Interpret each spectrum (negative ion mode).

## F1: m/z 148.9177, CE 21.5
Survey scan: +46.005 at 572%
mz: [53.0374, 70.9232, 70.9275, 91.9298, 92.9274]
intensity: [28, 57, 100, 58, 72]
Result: Likely inorganic or metal-containing ion. (p = 0.80). Observed at 1.6 min.

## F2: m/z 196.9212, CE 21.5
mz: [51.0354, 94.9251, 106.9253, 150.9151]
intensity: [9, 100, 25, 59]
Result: Likely inorganic or metal-containing ion. A better scan would help confirm this. (p = 0.78). Observed at 1.6 min.

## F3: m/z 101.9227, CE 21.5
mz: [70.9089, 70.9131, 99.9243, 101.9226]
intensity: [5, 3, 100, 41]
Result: Likely inorganic or metal-containing ion. A better scan would help confirm this. (p = 0.78) The spectrum may be mixed. Observed at 1.6 min.

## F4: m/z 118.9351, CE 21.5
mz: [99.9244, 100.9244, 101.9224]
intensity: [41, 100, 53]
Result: Likely inorganic or metal-containing ion. A better scan would help confirm this. (p = 0.78) The spectrum may be mixed. Observed at 1.6 min.

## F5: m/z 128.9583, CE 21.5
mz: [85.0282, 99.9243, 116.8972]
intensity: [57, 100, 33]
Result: Likely inorganic or metal-containing ion. A better scan would help confirm this. (p = 0.78) The spectrum may be mixed. Observed at 1.6 min.

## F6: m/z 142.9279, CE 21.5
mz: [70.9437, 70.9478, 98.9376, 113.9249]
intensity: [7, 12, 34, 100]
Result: Likely inorganic or metal-containing ion. (p = 0.80). Observed at 1.6 min.

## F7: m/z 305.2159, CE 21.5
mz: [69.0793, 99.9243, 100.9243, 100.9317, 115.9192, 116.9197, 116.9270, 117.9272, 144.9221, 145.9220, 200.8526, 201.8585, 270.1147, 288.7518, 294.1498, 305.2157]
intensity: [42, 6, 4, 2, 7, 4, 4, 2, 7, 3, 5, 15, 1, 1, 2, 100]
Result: Composition C16H33O3S-; not identified further. A better scan would help confirm this. The spectrum may be mixed. Observed at 1.6 min.

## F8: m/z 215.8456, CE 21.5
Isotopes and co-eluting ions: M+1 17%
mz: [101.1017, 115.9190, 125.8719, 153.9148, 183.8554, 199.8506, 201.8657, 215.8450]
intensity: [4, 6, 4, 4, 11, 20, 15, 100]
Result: Likely inorganic or metal-containing ion. (p = 0.80). Observed at 1.6 min.

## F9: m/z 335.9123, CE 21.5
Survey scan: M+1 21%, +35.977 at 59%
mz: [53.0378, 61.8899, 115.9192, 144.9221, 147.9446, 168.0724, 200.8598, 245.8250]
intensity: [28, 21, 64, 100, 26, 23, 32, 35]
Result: Likely inorganic or metal-containing ion. (p = 0.80). Observed at 1.6 min.

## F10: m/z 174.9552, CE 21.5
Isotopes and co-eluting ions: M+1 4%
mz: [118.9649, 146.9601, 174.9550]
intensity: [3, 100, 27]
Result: Likely inorganic or metal-containing ion. (p = 0.80). Observed at 1.6 min.

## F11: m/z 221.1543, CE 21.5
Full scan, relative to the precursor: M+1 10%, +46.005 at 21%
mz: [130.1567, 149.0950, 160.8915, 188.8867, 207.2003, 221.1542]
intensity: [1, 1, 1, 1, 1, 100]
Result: Ion formula probably C14H21O2-. A better scan would help confirm this. Observed at 1.6 min.

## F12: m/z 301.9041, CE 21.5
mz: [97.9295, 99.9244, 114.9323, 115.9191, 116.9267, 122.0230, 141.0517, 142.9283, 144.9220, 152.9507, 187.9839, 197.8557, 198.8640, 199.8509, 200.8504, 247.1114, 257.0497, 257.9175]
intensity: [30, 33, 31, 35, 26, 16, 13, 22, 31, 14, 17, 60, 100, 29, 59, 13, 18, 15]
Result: Likely inorganic or metal-containing ion. (p = 0.80). Observed at 1.6 min.

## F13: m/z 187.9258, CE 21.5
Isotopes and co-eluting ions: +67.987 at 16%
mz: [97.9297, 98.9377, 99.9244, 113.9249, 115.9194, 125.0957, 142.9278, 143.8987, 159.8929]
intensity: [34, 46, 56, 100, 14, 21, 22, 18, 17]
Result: Likely inorganic or metal-containing ion. (p = 0.80). Observed at 1.6 min.

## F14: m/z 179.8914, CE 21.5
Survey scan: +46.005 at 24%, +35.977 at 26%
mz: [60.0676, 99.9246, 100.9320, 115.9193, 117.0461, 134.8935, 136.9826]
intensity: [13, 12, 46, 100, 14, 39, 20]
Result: Likely inorganic or metal-containing ion. (p = 0.80). Observed at 1.6 min.

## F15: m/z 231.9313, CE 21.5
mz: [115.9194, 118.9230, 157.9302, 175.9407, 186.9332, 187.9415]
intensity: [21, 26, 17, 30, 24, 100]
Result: Likely inorganic or metal-containing ion. (p = 0.80). Observed at 1.6 min.

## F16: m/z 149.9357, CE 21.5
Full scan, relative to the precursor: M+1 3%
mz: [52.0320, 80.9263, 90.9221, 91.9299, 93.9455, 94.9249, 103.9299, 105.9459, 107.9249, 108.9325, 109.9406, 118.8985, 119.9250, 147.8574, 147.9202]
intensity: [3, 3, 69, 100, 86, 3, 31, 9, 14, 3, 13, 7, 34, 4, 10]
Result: Likely inorganic or metal-containing ion. (p = 0.80). Observed at 1.6 min.

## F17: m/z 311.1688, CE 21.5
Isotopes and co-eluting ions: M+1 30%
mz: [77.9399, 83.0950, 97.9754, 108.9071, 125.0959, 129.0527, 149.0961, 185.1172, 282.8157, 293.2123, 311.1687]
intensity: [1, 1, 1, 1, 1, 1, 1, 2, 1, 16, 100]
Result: Ion formula probably C17H27O3S-. A better scan would help confirm this. Observed at 1.6 min.

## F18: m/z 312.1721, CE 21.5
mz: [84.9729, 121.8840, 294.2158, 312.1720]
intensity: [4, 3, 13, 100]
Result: Ion formula probably C17H27O3S-. What was isolated is the M+1 isotope of that ion. Observed at 1.6 min.

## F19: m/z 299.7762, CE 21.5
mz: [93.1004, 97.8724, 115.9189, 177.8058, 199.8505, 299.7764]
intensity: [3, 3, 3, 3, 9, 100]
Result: Likely inorganic or metal-containing ion. (p = 0.65). Observed at 1.6 min.

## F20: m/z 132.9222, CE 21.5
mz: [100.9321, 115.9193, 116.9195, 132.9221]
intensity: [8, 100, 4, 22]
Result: Likely inorganic or metal-containing ion. A better scan would help confirm this. (p = 0.78). Observed at 1.6 min.

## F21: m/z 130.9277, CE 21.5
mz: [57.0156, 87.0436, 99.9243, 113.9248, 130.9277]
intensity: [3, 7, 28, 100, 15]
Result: Likely inorganic or metal-containing ion. (p = 0.80). Observed at 1.7 min.

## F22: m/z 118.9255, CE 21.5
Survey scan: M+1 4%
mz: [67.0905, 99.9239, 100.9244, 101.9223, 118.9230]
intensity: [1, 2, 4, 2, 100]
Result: Likely inorganic or metal-containing ion. (p = 0.80). Observed at 1.7 min.

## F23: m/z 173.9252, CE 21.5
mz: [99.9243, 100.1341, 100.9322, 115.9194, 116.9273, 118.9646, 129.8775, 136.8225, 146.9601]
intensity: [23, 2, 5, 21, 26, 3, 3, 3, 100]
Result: Likely inorganic or metal-containing ion. (p = 0.80). Observed at 1.7 min.

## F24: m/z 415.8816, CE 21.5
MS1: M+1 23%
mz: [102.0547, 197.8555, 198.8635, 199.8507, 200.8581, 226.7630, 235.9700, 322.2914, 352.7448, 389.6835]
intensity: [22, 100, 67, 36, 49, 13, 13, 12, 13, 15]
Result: Likely inorganic or metal-containing ion. (p = 0.80). Observed at 1.7 min.

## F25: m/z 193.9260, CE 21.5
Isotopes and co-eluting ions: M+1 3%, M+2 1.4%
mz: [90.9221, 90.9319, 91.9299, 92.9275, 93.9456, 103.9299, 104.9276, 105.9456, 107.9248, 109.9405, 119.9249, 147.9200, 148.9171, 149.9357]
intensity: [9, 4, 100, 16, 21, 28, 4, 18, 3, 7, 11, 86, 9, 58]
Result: Likely inorganic or metal-containing ion. (p = 0.80). Observed at 1.7 min.

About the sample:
Organism: Solanum lycopersicum
Instrument: Thermo Q Exactive Plus Orbitrap
Treatment: control (no waterlogging)
Strain: Moneymaker
Method: C30 reversed phase, negative mode
Extract: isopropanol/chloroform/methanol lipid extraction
Material: roots
This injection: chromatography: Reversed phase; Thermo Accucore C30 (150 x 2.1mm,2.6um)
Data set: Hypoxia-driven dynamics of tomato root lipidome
